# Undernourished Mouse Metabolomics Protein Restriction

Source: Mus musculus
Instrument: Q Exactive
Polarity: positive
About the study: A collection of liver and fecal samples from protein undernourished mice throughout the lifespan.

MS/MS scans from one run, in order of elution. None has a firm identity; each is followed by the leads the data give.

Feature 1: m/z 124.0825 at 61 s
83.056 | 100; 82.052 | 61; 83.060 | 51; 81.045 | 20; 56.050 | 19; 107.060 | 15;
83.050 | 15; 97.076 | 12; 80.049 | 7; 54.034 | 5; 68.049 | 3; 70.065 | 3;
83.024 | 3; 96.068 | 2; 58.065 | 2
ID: No annotation.

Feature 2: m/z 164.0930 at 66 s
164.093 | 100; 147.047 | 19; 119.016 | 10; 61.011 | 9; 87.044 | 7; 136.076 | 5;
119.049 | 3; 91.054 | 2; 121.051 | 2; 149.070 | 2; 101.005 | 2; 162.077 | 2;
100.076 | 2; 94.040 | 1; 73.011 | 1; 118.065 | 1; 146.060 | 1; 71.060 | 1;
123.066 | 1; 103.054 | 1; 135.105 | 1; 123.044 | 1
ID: Best ion formula, uncertain: C7H10N5+.

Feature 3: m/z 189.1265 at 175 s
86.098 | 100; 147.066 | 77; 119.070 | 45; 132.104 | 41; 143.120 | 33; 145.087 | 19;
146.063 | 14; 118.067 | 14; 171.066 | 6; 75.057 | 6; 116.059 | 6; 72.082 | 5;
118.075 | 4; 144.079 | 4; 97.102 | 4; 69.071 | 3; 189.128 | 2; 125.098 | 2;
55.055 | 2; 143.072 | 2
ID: Mass differences fit CH2O2 to 143.120.

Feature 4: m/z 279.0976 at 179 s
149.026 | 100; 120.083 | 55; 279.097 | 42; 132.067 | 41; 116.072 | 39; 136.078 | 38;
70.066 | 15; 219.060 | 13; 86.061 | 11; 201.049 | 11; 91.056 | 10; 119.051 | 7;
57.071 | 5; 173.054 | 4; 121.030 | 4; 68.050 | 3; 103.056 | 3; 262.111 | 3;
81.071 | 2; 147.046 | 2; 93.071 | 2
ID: Best ion formula, uncertain: C13H15N2O5+. This spectrum alone may not be enough to confirm it.

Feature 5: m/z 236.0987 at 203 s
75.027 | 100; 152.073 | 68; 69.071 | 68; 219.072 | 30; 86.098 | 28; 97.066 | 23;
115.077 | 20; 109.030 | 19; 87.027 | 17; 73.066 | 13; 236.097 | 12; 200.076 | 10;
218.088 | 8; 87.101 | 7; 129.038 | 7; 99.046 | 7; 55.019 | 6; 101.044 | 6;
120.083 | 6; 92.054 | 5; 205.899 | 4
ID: Mass differences fit NH3 to 219.072, 2 H2O to 200.076.

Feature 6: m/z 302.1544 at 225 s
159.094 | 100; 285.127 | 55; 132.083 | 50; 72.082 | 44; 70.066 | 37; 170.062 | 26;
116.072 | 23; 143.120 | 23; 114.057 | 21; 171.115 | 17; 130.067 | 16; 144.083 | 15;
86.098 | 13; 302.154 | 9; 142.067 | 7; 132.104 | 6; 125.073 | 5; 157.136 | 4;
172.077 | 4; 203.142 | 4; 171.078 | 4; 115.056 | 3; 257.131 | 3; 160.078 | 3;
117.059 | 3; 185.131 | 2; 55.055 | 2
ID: Best ion formula, uncertain: C13H24N3O3S+. This ion alone may not settle the call.

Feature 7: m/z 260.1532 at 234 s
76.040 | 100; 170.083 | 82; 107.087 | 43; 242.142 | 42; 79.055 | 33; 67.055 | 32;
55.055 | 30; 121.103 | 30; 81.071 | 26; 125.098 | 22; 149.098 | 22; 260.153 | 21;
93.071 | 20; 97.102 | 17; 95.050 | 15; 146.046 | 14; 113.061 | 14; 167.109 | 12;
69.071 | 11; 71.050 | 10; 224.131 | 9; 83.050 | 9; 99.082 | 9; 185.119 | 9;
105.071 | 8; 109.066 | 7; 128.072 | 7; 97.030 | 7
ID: Mass differences fit H2O to 242.142.

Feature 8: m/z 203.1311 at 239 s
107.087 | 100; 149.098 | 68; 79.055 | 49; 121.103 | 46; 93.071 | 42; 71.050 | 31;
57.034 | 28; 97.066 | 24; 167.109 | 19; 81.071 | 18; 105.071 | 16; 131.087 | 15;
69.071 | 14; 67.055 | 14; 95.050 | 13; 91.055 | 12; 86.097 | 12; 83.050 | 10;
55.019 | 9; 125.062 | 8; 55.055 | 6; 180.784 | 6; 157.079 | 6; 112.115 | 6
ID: Mass differences fit 2 H2O to 167.109, 3 H2O to 149.098.

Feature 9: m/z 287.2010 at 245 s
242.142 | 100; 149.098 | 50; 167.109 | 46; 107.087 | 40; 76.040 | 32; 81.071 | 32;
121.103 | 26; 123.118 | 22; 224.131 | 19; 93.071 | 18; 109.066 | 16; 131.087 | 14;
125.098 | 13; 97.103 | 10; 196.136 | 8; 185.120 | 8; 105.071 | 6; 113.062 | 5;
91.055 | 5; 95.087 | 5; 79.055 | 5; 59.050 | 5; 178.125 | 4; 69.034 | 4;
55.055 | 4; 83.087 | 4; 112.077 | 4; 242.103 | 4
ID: Best ion formula, uncertain: C19H27O2+. This spectrum alone may not be enough to confirm it. Some main peaks are unassigned, so the spectrum may be mixed.

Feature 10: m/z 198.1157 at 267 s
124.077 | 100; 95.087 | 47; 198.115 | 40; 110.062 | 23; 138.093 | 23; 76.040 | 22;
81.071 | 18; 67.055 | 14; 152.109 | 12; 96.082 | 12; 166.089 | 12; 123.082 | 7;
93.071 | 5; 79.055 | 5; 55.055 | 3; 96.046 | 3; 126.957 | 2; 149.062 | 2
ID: Mass differences fit CH4O to 166.089, CH2O2 to 152.109, C2H4O2 to 138.093.

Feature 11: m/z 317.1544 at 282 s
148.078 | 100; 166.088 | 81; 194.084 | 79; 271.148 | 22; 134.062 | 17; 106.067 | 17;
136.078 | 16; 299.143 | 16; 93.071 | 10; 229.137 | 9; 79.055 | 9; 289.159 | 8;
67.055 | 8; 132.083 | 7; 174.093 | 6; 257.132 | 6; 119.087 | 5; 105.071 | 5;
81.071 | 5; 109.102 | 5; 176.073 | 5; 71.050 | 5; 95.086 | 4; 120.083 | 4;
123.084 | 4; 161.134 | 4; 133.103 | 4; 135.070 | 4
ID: Mass differences fit H2O to 299.143, CH2O2 to 271.148.

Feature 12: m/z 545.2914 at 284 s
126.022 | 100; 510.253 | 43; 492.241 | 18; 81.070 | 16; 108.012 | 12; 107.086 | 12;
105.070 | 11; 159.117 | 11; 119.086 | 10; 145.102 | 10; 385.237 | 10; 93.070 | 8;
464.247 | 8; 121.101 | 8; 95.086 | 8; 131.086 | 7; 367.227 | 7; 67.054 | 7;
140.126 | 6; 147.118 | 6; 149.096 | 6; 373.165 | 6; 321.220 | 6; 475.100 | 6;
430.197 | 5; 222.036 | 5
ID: Mass differences fit H2O + NH3 to 510.253. By mass alone: 159.117 C12H15+, 147.118 C11H15+, 145.102 C11H13+, 131.086 C10H11+, 121.101 C9H13+, 119.086 C9H11+, 107.086 C8H11+, 105.070 C8H9+, 95.086 C7H11+, 93.070 C7H9+, 81.070 C6H9+, 67.054 C5H7+.

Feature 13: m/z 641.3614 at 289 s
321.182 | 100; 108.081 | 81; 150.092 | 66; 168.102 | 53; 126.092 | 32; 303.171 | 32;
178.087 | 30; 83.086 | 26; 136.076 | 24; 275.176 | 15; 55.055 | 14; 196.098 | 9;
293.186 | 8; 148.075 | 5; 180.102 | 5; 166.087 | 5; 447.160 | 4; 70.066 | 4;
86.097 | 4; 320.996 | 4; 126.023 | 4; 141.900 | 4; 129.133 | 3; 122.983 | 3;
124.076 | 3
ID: Possibly a dimer of the ion at 321.182. By mass alone: 150.092 C9H12NO+, 136.076 C8H10NO+, 126.092 C7H12NO+, 108.081 C7H10N+, 83.086 C6H11+, 55.055 C4H7+.

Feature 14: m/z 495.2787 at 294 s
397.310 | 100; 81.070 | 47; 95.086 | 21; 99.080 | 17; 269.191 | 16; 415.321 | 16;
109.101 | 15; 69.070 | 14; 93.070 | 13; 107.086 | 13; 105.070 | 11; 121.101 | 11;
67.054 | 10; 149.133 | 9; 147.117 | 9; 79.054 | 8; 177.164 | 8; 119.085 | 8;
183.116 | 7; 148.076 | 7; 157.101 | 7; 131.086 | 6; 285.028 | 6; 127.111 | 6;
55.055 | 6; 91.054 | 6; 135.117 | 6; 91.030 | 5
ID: Ranked ion formulas (unconfirmed): C27H43O6S+ (93% of fragment height). Under C27H43O6S+: fragments: 415.321 C27H43O3+, 397.310 C27H41O2+, 269.191 C19H25O+, 183.116 C14H15+, 177.164 C13H21+, 157.101 C12H13+, 149.133 C11H17+, 147.117 C11H15+, 135.117 C10H15+, 131.086 C10H11+, 127.111 C8H15O+, 121.101 C9H13+, 119.085 C9H11+, 109.101 C8H13+, 107.086 C8H11+, 105.070 C8H9+, 99.080 C6H11O+, 95.086 C7H11+, 93.070 C7H9+, 91.054 C7H7+, 81.070 C6H9+, 79.054 C6H7+, 69.070 C5H9+, 67.054 C5H7+, 55.055 C4H7+. Mass differences fit SO3 to 415.321.

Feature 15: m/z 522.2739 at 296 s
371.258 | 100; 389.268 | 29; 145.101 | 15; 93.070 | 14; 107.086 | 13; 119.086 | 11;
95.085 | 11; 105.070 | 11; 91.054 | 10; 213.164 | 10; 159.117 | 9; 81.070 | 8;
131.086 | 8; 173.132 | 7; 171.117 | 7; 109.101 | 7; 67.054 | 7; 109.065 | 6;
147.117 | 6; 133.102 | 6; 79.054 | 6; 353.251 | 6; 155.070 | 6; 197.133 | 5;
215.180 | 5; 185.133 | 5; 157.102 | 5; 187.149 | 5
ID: C24H44NO9S+; most likely C24H40O9S as [M+NH4]+. No structure assigned.

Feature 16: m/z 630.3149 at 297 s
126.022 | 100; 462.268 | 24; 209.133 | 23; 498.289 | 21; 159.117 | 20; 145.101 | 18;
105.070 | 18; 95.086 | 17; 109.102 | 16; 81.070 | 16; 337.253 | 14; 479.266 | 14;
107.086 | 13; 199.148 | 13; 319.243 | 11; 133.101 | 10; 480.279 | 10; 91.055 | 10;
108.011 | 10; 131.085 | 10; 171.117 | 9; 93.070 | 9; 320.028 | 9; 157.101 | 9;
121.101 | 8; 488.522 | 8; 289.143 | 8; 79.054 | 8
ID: By mass alone: 171.117 C13H15+, 159.117 C12H15+, 157.101 C12H13+, 145.101 C11H13+, 133.101 C10H13+, 131.085 C10H11+, 121.101 C9H13+, 109.102 C8H13+, 107.086 C8H11+, 105.070 C8H9+, 95.086 C7H11+, 93.070 C7H9+, 91.055 C7H7+, 81.070 C6H9+, 79.054 C6H7+.

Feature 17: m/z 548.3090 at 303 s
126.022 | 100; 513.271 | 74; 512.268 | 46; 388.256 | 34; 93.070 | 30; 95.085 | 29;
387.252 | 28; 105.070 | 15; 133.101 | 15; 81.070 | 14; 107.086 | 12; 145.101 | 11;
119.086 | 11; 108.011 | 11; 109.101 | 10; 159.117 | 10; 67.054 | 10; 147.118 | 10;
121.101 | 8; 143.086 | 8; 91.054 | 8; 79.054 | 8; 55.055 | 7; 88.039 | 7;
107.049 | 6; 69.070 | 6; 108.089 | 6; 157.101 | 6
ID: Best ion formula, uncertain: C27H42N5O7+. This spectrum alone may not be enough to confirm it. (p = 0.61).
Assigned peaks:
55.055 = C4H7+
67.054 = C5H7+
69.070 = C5H9+
79.054 = C6H7+
81.070 = C6H9+
88.039 = C3H6NO2+
91.054 = C7H7+
93.070 = C7H9+
95.085 = C7H11+
105.070 = C8H9+
107.049 = C7H7O+
107.086 = C8H11+
109.101 = C8H13+
119.086 = C9H11+
121.101 = C9H13+
133.101 = C10H13+
143.086 = C11H11+
145.101 = C11H13+
147.118 = C11H15+
157.101 = C12H13+
159.117 = C12H15+
387.252 = C24H35O4+
388.256 = C17H34N5O5+
513.271 = C27H37N4O6+ loss of H2O + NH3

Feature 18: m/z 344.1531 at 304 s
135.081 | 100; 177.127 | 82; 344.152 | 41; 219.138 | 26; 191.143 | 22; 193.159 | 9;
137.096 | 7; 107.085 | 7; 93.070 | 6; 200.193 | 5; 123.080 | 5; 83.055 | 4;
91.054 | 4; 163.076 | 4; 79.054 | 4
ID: Ranked ion formulas (unconfirmed): C16H26NO5S+ (92% of fragment height). The first would be C16H25NO5S as [M+H]+. Under C16H26NO5S+: main product ions: 219.138 C14H19O2+, 193.159 C13H21O+, 191.143 C13H19O+, 177.127 C12H17O+, 163.076 C10H11O2+, 137.096 C9H13O+, 135.081 C9H11O+, 123.080 C8H11O+, 107.085 C8H11+, 93.070 C7H9+, 91.054 C7H7+, 79.054 C6H7+.

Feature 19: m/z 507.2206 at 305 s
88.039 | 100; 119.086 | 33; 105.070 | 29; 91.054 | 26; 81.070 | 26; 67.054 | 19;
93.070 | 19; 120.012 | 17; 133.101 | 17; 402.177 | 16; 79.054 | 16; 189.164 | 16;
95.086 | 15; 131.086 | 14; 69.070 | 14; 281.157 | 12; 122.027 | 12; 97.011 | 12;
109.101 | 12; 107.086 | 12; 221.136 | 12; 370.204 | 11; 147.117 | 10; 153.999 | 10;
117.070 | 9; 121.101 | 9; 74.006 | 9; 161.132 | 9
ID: By mass alone: 161.132 C12H17+, 147.117 C11H15+, 133.101 C10H13+, 131.086 C10H11+, 121.101 C9H13+, 119.086 C9H11+, 117.070 C9H9+, 109.101 C8H13+, 107.086 C8H11+, 105.070 C8H9+, 95.086 C7H11+, 93.070 C7H9+, 91.054 C7H7+, 88.039 C3H6NO2+, 81.070 C6H9+, 79.054 C6H7+, 69.070 C5H9+, 67.054 C5H7+.
